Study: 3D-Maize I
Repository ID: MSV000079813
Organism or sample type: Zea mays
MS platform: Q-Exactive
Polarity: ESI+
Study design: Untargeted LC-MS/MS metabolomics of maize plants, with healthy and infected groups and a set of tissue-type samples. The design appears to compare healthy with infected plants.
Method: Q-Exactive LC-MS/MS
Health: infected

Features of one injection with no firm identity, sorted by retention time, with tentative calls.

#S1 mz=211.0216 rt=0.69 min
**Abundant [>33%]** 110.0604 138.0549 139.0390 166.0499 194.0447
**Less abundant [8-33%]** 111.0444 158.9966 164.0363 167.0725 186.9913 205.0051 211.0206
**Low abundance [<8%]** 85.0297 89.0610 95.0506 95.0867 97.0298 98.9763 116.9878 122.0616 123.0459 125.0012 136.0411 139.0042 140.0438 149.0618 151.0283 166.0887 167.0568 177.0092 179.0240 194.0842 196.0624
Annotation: Ion formula C7H8NaO6+; adduct and structure open. Another ion of the same compound would help confirm this. Some main peaks are unassigned, so the spectrum may be mixed.

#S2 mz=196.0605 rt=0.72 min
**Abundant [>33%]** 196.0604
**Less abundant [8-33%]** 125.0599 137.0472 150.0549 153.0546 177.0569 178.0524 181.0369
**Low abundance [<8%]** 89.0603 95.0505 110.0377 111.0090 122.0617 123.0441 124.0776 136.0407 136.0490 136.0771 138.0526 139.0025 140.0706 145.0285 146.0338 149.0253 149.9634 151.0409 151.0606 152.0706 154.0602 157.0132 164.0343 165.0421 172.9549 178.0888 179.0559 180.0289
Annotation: Likely formula C9H9NO4 ([M+H]+, ion C9H10NO4+).
Peak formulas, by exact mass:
196.0604 C9H10NO4+ (precursor)
181.0369 C8H7NO4+•
180.0289 C8H6NO4+ (loss of CH4)
165.0421 C8H7NO3+•
164.0343 C8H6NO3+ (loss of CH4O)
153.0546 C8H9O3+ (loss of HNCO)
152.0706 C8H10NO2+ (loss of CO2)
150.0549 C8H8NO2+ (loss of CH2O2)
140.0706 C7H10NO2+ (loss of C2O2)
137.0472 C7H7NO2+•
125.0599 C7H9O2+ (loss of C2HNO2)
123.0441 C7H7O2+ (loss of C2H3NO2)
111.0090 C5H3O3+ (loss of C4H7NO)

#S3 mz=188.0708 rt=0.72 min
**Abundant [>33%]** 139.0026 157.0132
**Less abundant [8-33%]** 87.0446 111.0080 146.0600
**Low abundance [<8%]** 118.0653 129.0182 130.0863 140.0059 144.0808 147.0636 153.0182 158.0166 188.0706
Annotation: Tentative composition C11H10NO2+. Some main peaks are unassigned, so the spectrum may be mixed.

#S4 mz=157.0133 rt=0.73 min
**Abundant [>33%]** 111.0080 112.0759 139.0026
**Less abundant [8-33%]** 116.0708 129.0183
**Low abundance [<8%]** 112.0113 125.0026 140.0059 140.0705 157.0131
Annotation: Ion formula C6H5O5+; adduct and structure open. This scan alone may not settle the call.
Possible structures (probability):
30% Citric acid, O=C(O)CC(O)(CC(=O)O)C(=O)O as [M+H-2H2O]+
15% 2-(2,5-dioxofuran-3-yl)acetic acid, O=C(O)CC1=CC(=O)OC1=O as [M+H]+
8% 2,6-dioxo-3H-pyran-5-carboxylic acid, O=C1CC=C(C(=O)O)C(=O)O1 as [M+H]+
7% O=C1C=C(C(=O)O)CC(=O)O1 as [M+H]+
3% 2-(3-hydroxy-5-oxofuran-2-ylidene)acetic acid, O=C(O)C=C1OC(=O)C=C1O as [M+H]+
37% other
Peak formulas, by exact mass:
157.0131 C6H5O5+ (precursor)
129.0183 C5H5O4+ (loss of CO)
111.0080 C5H3O3+ (loss of CH2O2)

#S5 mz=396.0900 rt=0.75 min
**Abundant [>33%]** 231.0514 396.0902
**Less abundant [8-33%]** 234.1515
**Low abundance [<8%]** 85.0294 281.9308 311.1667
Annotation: Likely formula C15H19NO10 ([M+Na]+, ion C15H19NNaO10+). This scan alone may not settle the call.
Possible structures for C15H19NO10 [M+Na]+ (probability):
13% DIMBOA + O-Hex, COc1ccc2c(c1)OC(OC1OC(CO)C(O)C(O)C1O)C(=O)N2O
3% COc1ccc2c(c1)ON(O)C(=O)C2OC1OC(CO)C(O)C(O)C1O
84% other
Peak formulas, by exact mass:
396.0902 C15H19NNaO10+ (precursor)
231.0514 C9H11O7+
85.0294 C4H5O2+

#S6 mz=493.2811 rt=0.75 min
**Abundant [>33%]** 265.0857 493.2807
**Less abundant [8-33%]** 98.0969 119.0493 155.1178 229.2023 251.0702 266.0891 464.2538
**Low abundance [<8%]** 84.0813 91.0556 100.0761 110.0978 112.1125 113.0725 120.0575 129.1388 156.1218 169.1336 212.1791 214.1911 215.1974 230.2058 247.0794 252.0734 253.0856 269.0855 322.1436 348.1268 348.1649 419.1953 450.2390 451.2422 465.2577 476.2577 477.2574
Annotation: [M+H]+ of C28H36N4O4; a weak lead is O=C1C2c3cc(ccc3OC2c2ccc(O)cc2)C2CC(O)=NCCCN1CCCCNCCCN2 or something close to it.
Possible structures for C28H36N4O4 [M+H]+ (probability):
35% O=C1C2c3cc(ccc3OC2c2ccc(O)cc2)C2CC(O)=NCCCN1CCCCNCCCN2
12% O=C1CC2NCCCNCCCCN(CCCN1)C(=O)C=Cc1ccc(O)c(c1)Oc1ccc2cc1
11% O=C1CC2NCCCNCCCCN(CCCN1)C(=O)C1c3c(cccc32)OC1c1ccc(O)cc1
6% O=C1CC2NCCCCNCCCN(CCCN1)C(=O)C1c3cc2ccc3OC1c1ccc(O)cc1
36% other
Peak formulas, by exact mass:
493.2807 C28H37N4O4+ (precursor)
476.2577 C28H34N3O4+ (loss of NH3)
464.2538 C27H34N3O4+ (loss of CH3N)
450.2390 C26H32N3O4+ (loss of C2H5N)
265.0857 C17H13O3+
251.0702 C16H11O3+
229.2023 C11H25N4O+
214.1911 C11H24N3O+
169.1336 C9H17N2O+
155.1178 C8H15N2O+
129.1388 C7H17N2+
120.0575 C8H8O+•
119.0493 C8H7O+
112.1125 C7H14N+
100.0761 C5H10NO+
98.0969 C6H12N+
84.0813 C5H10N+

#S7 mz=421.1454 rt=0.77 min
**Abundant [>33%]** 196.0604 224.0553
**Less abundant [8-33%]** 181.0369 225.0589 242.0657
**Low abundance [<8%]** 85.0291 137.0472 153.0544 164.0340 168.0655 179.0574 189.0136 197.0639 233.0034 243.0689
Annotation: Likely COc1ccc2c(c1OC)OC(OC1OC(CO)C(O)C(O)C1O)C(=O)N2O or a close isomer (C16H21NO11, [M+NH4]+). Likely class: Organooxygen compounds.
Possible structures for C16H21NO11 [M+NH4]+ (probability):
72% COc1ccc2c(c1OC)OC(OC1OC(CO)C(O)C(O)C1O)C(=O)N2O
28% other
Peak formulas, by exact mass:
242.0657 C10H12NO6+
224.0553 C10H10NO5+
196.0604 C9H10NO4+
181.0369 C8H7NO4+•
153.0544 C8H9O3+

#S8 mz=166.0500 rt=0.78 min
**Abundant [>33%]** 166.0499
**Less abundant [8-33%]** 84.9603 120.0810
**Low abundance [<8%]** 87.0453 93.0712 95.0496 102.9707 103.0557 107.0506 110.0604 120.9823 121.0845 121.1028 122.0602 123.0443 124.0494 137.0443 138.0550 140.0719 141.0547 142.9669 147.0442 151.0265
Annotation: Ion formula C8H8NO3+; adduct and structure open. This scan alone may not settle the call.

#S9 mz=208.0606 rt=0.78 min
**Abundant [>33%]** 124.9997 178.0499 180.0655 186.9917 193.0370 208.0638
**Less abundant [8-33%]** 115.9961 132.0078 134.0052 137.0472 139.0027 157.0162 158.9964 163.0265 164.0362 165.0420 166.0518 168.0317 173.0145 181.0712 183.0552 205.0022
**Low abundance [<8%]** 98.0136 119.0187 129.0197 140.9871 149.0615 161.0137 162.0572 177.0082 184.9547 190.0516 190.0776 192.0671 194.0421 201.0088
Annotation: Losses from the precursor: CO to 180.0655, CH2O to 178.0499.

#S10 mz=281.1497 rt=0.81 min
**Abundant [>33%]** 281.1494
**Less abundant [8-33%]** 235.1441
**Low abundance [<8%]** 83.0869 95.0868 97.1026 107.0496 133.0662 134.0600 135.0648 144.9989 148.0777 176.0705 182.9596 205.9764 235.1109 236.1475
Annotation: Tentative composition C14H21N2O4+.
Possible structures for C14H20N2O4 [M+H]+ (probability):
17% CCC(C)C(N=Cc1c(CO)cnc(C)c1O)C(=O)O
3% Val-Tyr, CC(C)C(N)C(=O)NC(Cc1ccc(O)cc1)C(=O)O
80% other
Peak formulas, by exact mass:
281.1494 C14H21N2O4+ (precursor)
235.1441 C13H19N2O2+ (loss of CH2O2)
176.0705 C10H10NO2+
134.0600 C8H8NO+
107.0496 C7H7O+

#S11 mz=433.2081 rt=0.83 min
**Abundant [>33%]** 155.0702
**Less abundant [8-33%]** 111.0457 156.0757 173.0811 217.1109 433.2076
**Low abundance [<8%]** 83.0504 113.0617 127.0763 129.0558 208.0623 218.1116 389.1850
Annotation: [2M+H]+ of C10H16O5; best candidate, uncertain: Lactone G (AA-DEG), O=C1CCCCC(=O)OCCOCCO1. Another ion of the same compound would help confirm this.
Peak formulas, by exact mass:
433.2076 C20H33O10+ (precursor)
173.0811 C8H13O4+
155.0702 C8H11O3+
83.0504 C5H7O+

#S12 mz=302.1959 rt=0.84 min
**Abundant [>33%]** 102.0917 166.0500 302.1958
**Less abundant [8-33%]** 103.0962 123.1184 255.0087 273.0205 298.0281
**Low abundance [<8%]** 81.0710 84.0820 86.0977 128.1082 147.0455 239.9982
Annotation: Tentative composition C15H28NO5+. This scan alone may not settle the call.
Possible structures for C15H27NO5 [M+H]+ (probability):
14% CC1(C)CC(OC(=O)CCC(=O)O)CC(C)(C)N1CCO
7% CCON1C(C)(C)CC(OC(=O)CCC(=O)O)CC1(C)C
79% other
Peak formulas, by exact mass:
302.1958 C15H28NO5+ (precursor)
166.0500 C8H8NO3+
102.0917 C5H12NO+
81.0710 C6H9+

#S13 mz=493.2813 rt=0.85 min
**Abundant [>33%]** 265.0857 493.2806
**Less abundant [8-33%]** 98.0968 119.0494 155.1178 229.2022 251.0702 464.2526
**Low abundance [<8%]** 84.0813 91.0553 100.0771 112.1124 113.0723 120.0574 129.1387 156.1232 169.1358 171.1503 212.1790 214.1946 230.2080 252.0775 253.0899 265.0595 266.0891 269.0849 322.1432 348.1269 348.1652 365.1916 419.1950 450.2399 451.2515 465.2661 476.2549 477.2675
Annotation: [M+H]+ of C28H36N4O4; a weak lead is O=C1C2c3cc(ccc3OC2c2ccc(O)cc2)C2CC(O)=NCCCN1CCCCNCCCN2 or something close to it.
Possible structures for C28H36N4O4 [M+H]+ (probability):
35% O=C1C2c3cc(ccc3OC2c2ccc(O)cc2)C2CC(O)=NCCCN1CCCCNCCCN2
12% O=C1CC2NCCCNCCCCN(CCCN1)C(=O)C=Cc1ccc(O)c(c1)Oc1ccc2cc1
11% O=C1CC2NCCCNCCCCN(CCCN1)C(=O)C1c3c(cccc32)OC1c1ccc(O)cc1
6% O=C1CC2NCCCCNCCCN(CCCN1)C(=O)C1c3cc2ccc3OC1c1ccc(O)cc1
36% other
Peak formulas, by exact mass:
493.2806 C28H37N4O4+ (precursor)
476.2549 C28H34N3O4+ (loss of NH3)
450.2399 C26H32N3O4+ (loss of C2H5N)
265.0857 C17H13O3+
252.0775 C14H10N3O2+
251.0702 C16H11O3+
229.2022 C11H25N4O+
155.1178 C8H15N2O+
129.1387 C7H17N2+
120.0574 C8H8O+•
119.0494 C8H7O+
113.0723 C5H9N2O+
112.1124 C7H14N+
98.0968 C6H12N+
91.0553 C7H7+
84.0813 C5H10N+

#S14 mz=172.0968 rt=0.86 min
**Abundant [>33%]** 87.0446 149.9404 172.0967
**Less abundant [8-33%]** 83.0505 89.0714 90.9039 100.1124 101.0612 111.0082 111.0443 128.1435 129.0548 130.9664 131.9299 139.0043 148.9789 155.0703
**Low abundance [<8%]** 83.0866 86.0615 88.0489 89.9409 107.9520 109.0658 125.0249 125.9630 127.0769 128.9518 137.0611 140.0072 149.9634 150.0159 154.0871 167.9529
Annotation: Likely formula C8H13NO3 ([M+H]+, ion C8H14NO3+).
Peak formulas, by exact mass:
172.0967 C8H14NO3+ (precursor)
155.0703 C8H11O3+ (loss of NH3)
129.0548 C6H9O3+ (loss of C2H5N)
111.0443 C6H7O2+ (loss of C2H7NO)
100.1124 C6H14N+ (loss of C2O3)
87.0446 C4H7O2+ (loss of C4H7NO)

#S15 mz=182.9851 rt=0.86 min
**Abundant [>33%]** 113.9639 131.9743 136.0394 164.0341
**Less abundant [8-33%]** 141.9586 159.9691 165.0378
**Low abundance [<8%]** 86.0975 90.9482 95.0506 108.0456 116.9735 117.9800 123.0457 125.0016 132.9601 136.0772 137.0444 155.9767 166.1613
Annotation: Likely inorganic or metal-containing ion. This scan alone may not settle the call.

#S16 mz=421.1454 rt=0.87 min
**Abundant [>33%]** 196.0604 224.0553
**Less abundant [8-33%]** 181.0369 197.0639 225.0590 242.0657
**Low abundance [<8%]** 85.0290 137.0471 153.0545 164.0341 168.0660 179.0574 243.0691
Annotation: Likely COc1ccc2c(c1OC)OC(OC1OC(CO)C(O)C(O)C1O)C(=O)N2O or a close isomer (C16H21NO11, [M+NH4]+).
Possible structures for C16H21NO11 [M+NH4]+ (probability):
72% COc1ccc2c(c1OC)OC(OC1OC(CO)C(O)C(O)C1O)C(=O)N2O
28% other
Peak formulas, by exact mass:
242.0657 C10H12NO6+
224.0553 C10H10NO5+
196.0604 C9H10NO4+
181.0369 C8H7NO4+•
153.0545 C8H9O3+
